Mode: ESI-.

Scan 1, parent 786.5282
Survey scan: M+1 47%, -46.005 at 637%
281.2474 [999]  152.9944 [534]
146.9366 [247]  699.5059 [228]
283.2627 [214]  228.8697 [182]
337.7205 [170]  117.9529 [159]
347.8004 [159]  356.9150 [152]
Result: Composition C42H77NO10P-; not identified further. This scan alone may not settle the call. Retention time: 33.9 min. Energy setting: 30.

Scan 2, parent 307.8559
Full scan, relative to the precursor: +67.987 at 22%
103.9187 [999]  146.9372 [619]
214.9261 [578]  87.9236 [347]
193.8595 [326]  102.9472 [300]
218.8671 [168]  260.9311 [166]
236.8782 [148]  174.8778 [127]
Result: Reads as inorganic or metal-containing ion. Retention time: 34.0 min. Energy setting: 30.

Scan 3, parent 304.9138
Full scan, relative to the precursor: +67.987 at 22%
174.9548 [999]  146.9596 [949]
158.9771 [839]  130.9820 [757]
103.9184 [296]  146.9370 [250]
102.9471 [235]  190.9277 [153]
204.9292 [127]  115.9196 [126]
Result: Reads as inorganic or metal-containing ion. Retention time: 33.2 min. Energy setting: 30.

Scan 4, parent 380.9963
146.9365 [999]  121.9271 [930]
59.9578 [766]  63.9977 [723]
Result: Reads as inorganic or metal-containing ion. Retention time: 33.5 min. Energy setting: 30.

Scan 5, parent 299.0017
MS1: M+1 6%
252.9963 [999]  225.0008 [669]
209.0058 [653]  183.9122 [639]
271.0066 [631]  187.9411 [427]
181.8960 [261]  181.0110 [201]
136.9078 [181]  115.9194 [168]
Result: Mass differences fit CO to 271.0066, CH2O2 to 252.9963. Retention time: 33.9 min. Energy setting: 30.

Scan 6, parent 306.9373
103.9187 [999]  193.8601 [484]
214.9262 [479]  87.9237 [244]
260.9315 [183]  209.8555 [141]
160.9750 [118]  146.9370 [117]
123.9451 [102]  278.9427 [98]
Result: Reads as inorganic or metal-containing ion. Retention time: 34.1 min. Energy setting: 30.

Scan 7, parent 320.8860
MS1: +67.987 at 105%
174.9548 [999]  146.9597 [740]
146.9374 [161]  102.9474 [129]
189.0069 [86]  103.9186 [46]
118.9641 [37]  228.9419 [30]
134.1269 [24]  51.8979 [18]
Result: Reads as inorganic or metal-containing ion. Retention time: 33.7 min. Energy setting: 30.

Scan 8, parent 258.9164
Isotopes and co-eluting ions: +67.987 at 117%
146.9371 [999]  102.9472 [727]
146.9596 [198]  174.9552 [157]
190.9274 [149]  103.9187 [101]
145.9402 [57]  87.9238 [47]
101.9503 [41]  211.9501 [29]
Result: Reads as inorganic or metal-containing ion. Retention time: 33.7 min. Energy setting: 30.

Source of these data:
Organism listed for the study: Reticulitermes speratus
Acquired on: Q Exactive
Run details: organism: Reticulitermes speratus; tissue: Primary king midgut content; sex: male
Accession: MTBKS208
